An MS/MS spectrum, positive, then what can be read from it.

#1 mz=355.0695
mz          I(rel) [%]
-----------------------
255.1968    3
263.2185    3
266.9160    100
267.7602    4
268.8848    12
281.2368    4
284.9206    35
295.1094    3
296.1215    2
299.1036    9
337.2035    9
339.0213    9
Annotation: Reads as siloxane background ion. This scan alone may not settle the call. (p = 0.93). RT 10.3 min.

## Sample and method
Sample origin: Homo sapiens
Acquired on: LTQ Velos ETD
This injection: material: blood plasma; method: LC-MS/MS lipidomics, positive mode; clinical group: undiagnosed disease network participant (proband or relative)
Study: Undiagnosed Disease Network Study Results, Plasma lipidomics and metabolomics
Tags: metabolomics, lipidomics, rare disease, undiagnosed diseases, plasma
